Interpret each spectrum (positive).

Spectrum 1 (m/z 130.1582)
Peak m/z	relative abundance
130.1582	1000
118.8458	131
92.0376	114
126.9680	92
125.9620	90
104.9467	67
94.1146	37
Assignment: Tentative composition C8H20N+. RT 9.0 min.

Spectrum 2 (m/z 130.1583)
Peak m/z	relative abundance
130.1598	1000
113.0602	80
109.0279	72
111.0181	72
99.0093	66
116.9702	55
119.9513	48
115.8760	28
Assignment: Tentative composition C8H20N+. RT 9.0 min.

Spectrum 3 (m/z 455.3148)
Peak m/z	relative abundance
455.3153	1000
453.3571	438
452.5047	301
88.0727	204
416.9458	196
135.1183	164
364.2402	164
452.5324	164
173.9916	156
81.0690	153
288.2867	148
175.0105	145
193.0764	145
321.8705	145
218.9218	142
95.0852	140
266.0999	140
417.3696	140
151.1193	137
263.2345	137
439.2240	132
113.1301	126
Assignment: Tentative composition C29H43O4+. Some main peaks are unassigned, so the spectrum may be mixed. RT 9.0 min.

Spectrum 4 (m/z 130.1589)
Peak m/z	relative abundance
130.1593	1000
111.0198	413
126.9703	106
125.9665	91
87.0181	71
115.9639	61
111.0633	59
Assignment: Tentative composition C8H20N+. RT 9.1 min.

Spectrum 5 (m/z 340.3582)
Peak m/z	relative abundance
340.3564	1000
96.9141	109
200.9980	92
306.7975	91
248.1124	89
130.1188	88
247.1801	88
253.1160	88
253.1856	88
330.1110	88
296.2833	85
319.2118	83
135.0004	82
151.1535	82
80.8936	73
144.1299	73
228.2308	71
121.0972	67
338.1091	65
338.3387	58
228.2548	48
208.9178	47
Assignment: Tentative composition C22H46NO+. A better scan would help confirm this. RT 9.1 min.

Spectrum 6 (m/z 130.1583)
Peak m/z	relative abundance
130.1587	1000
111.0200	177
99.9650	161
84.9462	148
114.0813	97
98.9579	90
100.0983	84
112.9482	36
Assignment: Tentative composition C8H20N+. RT 9.1 min.

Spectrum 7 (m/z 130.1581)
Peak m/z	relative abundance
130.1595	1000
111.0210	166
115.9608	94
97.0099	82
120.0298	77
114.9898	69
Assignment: Tentative composition C8H20N+. RT 9.1 min.

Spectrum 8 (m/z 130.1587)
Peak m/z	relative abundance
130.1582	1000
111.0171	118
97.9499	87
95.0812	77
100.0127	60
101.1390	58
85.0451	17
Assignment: Tentative composition C8H20N+. RT 9.1 min.

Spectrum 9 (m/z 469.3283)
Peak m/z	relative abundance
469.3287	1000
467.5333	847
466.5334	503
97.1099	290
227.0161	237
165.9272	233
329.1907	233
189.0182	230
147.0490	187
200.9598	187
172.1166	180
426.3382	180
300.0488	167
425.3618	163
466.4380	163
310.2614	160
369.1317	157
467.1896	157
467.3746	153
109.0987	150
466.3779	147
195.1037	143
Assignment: Tentative composition C28H46NaO4+. This ion alone may not settle the call. Some main peaks are unassigned, so the spectrum may be mixed. RT 9.3 min.

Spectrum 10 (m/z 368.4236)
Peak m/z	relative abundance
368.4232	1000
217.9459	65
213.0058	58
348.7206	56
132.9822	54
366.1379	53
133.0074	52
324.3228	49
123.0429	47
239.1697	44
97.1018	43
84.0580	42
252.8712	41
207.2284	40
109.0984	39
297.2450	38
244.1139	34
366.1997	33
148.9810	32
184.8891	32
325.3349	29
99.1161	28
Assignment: Tentative composition C25H54N+. A better scan would help confirm this. RT 9.4 min.

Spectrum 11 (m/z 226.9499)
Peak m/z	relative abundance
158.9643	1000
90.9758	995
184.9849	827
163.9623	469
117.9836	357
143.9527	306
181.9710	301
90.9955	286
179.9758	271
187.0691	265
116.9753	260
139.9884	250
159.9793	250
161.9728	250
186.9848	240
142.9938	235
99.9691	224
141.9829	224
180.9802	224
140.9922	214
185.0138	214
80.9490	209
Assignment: Likely inorganic or metal-containing ion. A better scan would help confirm this. RT 9.4 min.

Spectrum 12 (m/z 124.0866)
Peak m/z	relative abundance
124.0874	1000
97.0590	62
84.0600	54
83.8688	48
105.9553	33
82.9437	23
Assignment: C6H10N3+; most likely C6H9N3 as [M+H]+. No structure assigned. RT 9.4 min.

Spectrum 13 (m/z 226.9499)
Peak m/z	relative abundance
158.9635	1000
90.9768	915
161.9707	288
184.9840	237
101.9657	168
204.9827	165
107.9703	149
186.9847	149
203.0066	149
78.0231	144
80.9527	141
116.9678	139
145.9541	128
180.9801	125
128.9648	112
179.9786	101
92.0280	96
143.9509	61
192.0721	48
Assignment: Likely inorganic or metal-containing ion. RT 9.5 min.

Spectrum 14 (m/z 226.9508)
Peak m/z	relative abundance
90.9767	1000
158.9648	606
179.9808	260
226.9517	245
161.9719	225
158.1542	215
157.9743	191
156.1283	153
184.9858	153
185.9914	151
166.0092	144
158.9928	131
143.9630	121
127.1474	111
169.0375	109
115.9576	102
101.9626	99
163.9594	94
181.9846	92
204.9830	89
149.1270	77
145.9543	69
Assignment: Likely inorganic or metal-containing ion. A better scan would help confirm this. RT 9.6 min.

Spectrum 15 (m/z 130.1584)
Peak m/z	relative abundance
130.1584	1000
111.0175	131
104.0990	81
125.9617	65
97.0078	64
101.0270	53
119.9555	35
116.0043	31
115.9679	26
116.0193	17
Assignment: Tentative composition C8H20N+. RT 9.6 min.

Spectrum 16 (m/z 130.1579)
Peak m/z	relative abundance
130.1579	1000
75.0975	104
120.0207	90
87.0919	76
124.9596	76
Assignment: Tentative composition C8H20N+. A better scan would help confirm this. RT 9.7 min.

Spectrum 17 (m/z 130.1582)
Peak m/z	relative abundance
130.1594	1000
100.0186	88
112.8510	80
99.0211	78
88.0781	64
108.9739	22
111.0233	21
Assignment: Tentative composition C8H20N+. RT 9.7 min.

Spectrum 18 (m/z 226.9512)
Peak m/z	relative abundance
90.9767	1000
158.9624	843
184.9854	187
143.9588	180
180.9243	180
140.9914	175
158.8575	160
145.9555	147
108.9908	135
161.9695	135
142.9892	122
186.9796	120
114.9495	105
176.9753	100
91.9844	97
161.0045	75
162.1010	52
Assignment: Likely inorganic or metal-containing ion. A better scan would help confirm this. RT 9.7 min.

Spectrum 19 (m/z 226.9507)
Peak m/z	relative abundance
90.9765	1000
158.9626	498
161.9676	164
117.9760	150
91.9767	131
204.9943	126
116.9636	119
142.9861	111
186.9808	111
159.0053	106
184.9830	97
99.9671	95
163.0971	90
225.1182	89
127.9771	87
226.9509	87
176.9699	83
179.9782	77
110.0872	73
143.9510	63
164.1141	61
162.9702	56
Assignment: Likely inorganic or metal-containing ion. A better scan would help confirm this. RT 9.7 min.

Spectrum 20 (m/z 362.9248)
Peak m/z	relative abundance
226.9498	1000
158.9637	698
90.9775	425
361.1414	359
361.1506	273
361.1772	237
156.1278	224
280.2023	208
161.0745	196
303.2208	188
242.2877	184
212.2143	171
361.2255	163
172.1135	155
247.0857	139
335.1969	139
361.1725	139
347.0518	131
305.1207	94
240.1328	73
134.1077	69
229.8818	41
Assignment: Likely inorganic or metal-containing ion. A better scan would help confirm this. RT 9.8 min.

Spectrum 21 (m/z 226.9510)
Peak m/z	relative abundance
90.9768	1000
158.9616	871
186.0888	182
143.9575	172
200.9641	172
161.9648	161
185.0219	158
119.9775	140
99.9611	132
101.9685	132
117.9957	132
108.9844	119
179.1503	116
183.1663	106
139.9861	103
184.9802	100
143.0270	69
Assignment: Likely salt cluster ion: C3HO4F3Na3+. A better scan would help confirm this. RT 9.9 min.

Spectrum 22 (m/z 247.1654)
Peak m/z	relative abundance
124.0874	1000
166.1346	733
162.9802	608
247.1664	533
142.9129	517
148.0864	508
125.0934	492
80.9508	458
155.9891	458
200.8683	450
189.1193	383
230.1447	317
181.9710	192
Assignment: Tentative composition C12H19N6+. A better scan would help confirm this. RT 9.9 min.

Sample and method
Source: Homo sapiens
Mass spectrometer: maXis
This injection: material: skin swab, palm; clinical group: healthy; extract: ethanol-water (1:1); method: C18 reverse phase, ESI positive, maXis Impact HD
Title: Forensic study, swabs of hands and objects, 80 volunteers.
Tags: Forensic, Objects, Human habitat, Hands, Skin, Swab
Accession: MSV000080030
